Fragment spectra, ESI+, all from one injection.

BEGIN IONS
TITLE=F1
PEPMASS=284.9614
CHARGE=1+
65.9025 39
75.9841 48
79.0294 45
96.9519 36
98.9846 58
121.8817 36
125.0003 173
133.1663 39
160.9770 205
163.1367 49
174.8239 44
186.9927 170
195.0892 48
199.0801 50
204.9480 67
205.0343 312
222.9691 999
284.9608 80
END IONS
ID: Composition C6H13Cl3O4P+; not identified further. A better scan would help confirm this. tR 5.7 min.

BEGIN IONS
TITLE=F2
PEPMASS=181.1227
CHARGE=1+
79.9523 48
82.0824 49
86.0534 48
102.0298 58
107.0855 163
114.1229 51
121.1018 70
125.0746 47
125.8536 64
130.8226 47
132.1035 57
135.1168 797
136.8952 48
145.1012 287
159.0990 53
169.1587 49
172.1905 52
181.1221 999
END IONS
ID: Likely Dihydroactinidiolide, CC1(C)CCCC2(C)OC(=O)C=C12 (C11H16O2, [M+H]+). A better scan would help confirm this. Estimated probability 0.72. tR 6.0 min.
Peak assignments: 107.0855 = C8H11+; 121.1018 = C9H13+; 135.1168 = C10H15+; 145.1012 = C11H13+; 181.1221 = precursor
Structure candidates for C11H16O2 [M+H]+, most likely first: Dihydroactinidiolide, CC1(C)CCCC2(C)OC(=O)C=C12, p=72%; none of these, p=28%

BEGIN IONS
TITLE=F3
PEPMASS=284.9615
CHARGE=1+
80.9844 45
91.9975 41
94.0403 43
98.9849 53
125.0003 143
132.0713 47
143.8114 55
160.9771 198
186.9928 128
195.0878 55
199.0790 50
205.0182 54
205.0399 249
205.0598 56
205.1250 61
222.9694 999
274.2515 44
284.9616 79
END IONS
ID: Composition C6H13Cl3O4P+; not identified further. A better scan would help confirm this. tR 6.2 min.

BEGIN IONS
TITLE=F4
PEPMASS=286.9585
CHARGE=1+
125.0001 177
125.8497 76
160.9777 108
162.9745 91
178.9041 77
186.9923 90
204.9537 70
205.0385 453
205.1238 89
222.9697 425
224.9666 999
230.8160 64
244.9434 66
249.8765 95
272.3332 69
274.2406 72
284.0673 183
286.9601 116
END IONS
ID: Reads as inorganic or metal-containing ion. Estimated probability 0.80. tR 6.2 min.

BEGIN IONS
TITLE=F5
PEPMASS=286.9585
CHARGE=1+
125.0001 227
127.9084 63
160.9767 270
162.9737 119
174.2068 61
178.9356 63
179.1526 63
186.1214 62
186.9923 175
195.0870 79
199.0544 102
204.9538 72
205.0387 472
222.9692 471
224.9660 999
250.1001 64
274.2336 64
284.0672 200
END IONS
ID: Reads as inorganic or metal-containing ion. Estimated probability 0.80. tR 6.6 min.

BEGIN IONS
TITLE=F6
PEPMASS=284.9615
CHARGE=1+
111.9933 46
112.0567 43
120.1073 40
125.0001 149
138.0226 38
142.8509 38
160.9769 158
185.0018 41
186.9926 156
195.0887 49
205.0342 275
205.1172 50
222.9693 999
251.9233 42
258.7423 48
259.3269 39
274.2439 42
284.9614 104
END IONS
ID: Composition C6H13Cl3O4P+; not identified further. A better scan would help confirm this. tR 6.9 min.

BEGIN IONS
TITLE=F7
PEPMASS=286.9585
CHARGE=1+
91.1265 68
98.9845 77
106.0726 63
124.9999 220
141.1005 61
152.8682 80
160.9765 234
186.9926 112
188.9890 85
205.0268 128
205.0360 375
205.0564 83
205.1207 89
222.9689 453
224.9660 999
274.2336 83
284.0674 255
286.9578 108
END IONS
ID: Reads as inorganic or metal-containing ion. Estimated probability 0.80. tR 7.3 min.

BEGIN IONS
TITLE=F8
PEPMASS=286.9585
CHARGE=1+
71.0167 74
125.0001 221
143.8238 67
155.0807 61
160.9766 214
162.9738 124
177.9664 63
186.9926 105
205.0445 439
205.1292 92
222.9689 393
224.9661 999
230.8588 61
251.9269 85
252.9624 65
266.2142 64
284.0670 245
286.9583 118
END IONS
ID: Tentative composition C6H13Cl3O4P+. The selected precursor is its M+2 isotope peak. tR 7.7 min.

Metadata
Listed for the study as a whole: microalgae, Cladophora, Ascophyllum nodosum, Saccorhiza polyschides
MS platform: LTQ Orbitrap
Preparation in this study: Cultures with HP-20 resin, cells and resin extracted with ethyl acetate, dissolved in methanol at 1 mg/mL; ACE C18 column, water/acetonitrile with 0.1% formic acid gradient, LTQ Orbitrap, positive ESI, data-dependent MS/MS.
Extract: ethyl acetate
Strain: CCAP 211-75
Material: microalgal culture extract
Project: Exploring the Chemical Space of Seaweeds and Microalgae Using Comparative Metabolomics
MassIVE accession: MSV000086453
